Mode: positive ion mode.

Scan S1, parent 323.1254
(116.057,13)|(131.049,13) [C9H7O+ (C11H12O3 lost)]|(175.077,13)|(191.107,9) [C12H15O2+ (C8H4O2 lost)]|(201.084,10)|(203.083,9) [C16H11+ (C4H8O4 lost)]|(233.137,9)|(249.087,19) [C17H13O2+ (C3H6O2 lost)]|(268.050,9)|(281.115,100) [C18H17O3+ (C2H2O lost)]|(282.117,18)|(289.186,9)|(307.185,17)|(323.129,14) [C20H19O4+ precursor]
Call: Tentative composition C20H19O4+. A better scan would help confirm this. RT = 4.0 min

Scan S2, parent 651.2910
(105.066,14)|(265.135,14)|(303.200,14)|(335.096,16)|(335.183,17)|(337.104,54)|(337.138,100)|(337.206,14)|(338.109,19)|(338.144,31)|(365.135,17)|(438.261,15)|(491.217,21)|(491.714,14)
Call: C38H44NaO8+; most likely C19H22O4 as [2M+Na]+. No structure assigned. Another ion of the same compound would help confirm this. RT = 3.8 min

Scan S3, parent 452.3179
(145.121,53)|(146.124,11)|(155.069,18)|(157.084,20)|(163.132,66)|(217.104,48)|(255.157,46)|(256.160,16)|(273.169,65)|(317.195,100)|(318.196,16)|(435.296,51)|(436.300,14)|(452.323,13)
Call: Composition C22H46NO8+; not identified further. RT = 6.0 min

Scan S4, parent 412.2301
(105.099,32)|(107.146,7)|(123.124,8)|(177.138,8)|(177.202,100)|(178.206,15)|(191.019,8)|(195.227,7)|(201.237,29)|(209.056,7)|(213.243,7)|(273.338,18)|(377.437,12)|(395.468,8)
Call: Tentative composition C21H34NO7+. A better scan would help confirm this. Much of the strong signal is not assigned to this ion. RT = 9.8 min

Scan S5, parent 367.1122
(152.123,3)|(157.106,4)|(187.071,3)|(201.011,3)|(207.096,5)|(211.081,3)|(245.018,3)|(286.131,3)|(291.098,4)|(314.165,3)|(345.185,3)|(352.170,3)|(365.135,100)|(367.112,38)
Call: Tentative composition C19H20NaO6+. Another ion of the same compound would help confirm this. Much of the strong signal is not assigned to this ion. RT = 2.7 min

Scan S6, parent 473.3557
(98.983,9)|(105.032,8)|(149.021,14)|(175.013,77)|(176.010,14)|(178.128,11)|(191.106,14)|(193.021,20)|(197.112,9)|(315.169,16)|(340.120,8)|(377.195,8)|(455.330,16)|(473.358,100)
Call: Tentative composition C28H50NaO4+. Another ion of the same compound would help confirm this. RT = 9.0 min

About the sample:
Sample origin: Homo sapiens
MS platform: maXis
Study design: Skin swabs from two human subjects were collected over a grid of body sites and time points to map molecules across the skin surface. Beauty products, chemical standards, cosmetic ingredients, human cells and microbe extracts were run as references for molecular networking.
Material: skin swab
Title: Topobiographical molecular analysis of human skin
